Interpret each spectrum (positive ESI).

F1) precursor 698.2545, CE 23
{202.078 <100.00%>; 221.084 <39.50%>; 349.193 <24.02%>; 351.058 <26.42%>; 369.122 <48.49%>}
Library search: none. Candidate ion formulas, none certain: C32H45NO14P+ (100% of fragment height). RT 233 s.

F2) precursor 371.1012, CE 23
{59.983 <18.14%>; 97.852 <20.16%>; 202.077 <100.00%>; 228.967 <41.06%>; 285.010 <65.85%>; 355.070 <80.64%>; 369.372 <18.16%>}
Reads as siloxane background ion. This scan alone may not settle the call. (p = 0.93). RT 234 s.

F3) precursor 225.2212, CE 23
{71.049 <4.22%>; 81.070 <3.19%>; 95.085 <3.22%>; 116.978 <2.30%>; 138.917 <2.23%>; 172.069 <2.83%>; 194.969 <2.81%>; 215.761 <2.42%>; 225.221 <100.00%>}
Best ion formula, uncertain: C15H29O+. RT 246 s.

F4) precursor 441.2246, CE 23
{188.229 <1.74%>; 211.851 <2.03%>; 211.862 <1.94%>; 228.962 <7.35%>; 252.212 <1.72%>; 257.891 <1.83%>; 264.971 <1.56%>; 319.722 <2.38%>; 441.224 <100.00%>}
Best ion formula, uncertain: C24H34NaO6+. Another ion of the same compound would help confirm this. RT 247 s.

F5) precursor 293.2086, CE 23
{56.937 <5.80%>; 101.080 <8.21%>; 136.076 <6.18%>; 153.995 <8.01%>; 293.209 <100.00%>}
Best ion formula, uncertain: C16H30NaO3+. Another ion of the same compound would help confirm this. RT 251 s.

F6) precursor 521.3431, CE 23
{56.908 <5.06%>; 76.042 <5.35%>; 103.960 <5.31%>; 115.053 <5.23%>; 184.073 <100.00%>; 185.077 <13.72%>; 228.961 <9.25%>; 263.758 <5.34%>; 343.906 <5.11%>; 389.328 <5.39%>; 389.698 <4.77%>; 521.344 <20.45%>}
Tentatively the lipid LPC 18:2 (C26H50NO7P, [M+H]+). The selected precursor is its M+1 isotope peak. (p = 0.59). RT 253 s.

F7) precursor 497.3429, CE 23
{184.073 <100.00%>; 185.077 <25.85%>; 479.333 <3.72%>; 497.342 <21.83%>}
Best ion formula, uncertain: C24H51NO7P+. The selected precursor is its M+1 isotope peak. (p = 0.86). RT 258 s.

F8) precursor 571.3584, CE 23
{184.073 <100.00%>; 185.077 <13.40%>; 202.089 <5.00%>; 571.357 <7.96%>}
Likely the lipid LPC 22:5 (C30H52NO7P, [M+H]+). The selected precursor is its M+1 isotope peak. (p = 0.79). RT 259 s.

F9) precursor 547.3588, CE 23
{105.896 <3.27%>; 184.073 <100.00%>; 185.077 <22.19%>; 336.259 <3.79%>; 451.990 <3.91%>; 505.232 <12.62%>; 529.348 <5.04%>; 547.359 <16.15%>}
Tentatively the lipid LPC 20:3 (C28H52NO7P, [M+H]+). The selected precursor is its M+1 isotope peak. (p = 0.61). RT 264 s.

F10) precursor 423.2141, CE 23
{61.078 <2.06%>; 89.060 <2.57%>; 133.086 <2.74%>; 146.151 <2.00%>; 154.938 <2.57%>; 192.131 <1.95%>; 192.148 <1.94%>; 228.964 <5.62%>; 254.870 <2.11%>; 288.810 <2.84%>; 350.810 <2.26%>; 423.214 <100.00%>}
Best ion formula, uncertain: C24H32NaO5+. Another ion of the same compound would help confirm this. RT 271 s.

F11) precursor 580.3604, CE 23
{82.018 <5.41%>; 104.107 <17.43%> = C5H14NO+; 137.036 <4.67%> = C4H10O3P+; 184.073 <100.00%> = C5H15NO4P+; 223.105 <5.48%>; 228.972 <4.82%>; 383.918 <4.93%>; 398.696 <4.46%>; 409.189 <4.94%>; 479.129 <4.99%>; 497.521 <4.69%>; 549.491 <4.76%>; 580.361 <72.02%> = C28H55NO9P+ (precursor)}
Best ion formula, uncertain: C28H55NO9P+. This scan alone may not settle the call. (p = 0.79). RT 276 s.

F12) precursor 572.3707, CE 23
{89.060 <3.93%>; 146.982 <3.34%>; 184.073 <100.00%> = C5H15NO4P+; 228.964 <3.20%>; 513.260 <8.65%>; 572.376 <5.39%> = C30H55NO7P+ (precursor)}
Likely the lipid LPC 22:4 (C30H54NO7P, [M+H]+). (p = 0.81) The spectrum may be mixed. RT 283 s.

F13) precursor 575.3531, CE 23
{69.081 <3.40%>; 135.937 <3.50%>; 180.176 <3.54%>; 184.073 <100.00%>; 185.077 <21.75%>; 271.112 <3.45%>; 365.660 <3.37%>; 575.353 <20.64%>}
Best ion formula, uncertain: C29H53NO8P+. RT 283 s.

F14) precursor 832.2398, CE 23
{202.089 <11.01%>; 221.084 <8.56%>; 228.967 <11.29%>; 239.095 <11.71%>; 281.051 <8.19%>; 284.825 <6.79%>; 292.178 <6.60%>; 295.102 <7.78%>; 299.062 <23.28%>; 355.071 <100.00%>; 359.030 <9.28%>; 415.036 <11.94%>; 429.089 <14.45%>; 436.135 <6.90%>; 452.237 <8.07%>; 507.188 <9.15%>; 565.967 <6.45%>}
Reads as siloxane background ion. (p = 0.95). RT 286 s.

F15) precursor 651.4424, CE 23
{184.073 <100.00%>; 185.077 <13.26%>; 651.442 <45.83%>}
Ion formula C33H65NO9P+; adduct and structure open. Class: Glycerophospholipids. The selected precursor is its M+1 isotope peak. (p = 0.98). RT 290 s.

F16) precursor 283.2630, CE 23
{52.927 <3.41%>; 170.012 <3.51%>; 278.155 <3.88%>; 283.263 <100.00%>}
Best ion formula, uncertain: C18H35O2+. RT 293 s.

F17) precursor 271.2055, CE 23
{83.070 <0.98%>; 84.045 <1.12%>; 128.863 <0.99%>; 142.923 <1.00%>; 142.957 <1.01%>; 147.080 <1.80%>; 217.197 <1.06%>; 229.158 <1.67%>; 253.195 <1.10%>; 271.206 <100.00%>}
Ion formula C19H27O+; adduct and structure open. This scan alone may not settle the call. RT 299 s.

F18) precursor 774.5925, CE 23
{85.102 <15.87%> = C6H13+; 89.060 <100.00%> = C4H9O2+; 119.106 <13.35%> = C6H15O2+; 133.086 <80.71%> = C6H13O3+; 157.091 <11.92%>; 159.102 <13.04%> = C8H15O3+; 163.067 <17.54%>; 177.113 <42.26%> = C8H17O4+; 184.073 <24.58%> = C9H12O4+•; 202.089 <27.47%>; 228.964 <44.19%>; 257.962 <16.77%>; 299.295 <20.01%> = C19H39O2+; 547.333 <18.74%> = C24H51O13+; 757.568 <30.25%> = C39H81O13+; 774.585 <32.98%> = C39H84NO13+ (precursor)}
[M+NH4]+ of C39H80O13; a weak lead is CCCCCCCCCCCCCCCOCCOCCOCCOCCOCCOCCOCCOCCOCCOCCOCCOCCO or something close to it. (p = 0.51). RT 306 s.
Ranked candidates for C39H80O13 [M+NH4]+: 0.14 CCCCCCCCCCCCCCCOCCOCCOCCOCCOCCOCCOCCOCCOCCOCCOCCOCCO | 0.86 none of these

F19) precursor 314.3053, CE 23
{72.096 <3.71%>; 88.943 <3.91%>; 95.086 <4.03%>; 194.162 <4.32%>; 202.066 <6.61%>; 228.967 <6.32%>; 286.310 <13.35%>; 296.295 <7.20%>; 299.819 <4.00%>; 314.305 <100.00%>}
Ion formula C19H40NO2+; adduct and structure open. The spectrum may be mixed. RT 317 s.

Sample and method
Organism: Homo sapiens
Instrument: Thermo Orbitrap Exploris 240
This injection: strain: HFF-hTERT fibroblasts; time: 48 hours post infection; treatment: HCMV infection (TB40/E-GFP); material: cultured fibroblast cells; chromatography: Reversed phase; Phenomenex Kinetex C18 (100 x 2.1mm,2.6um)
Project: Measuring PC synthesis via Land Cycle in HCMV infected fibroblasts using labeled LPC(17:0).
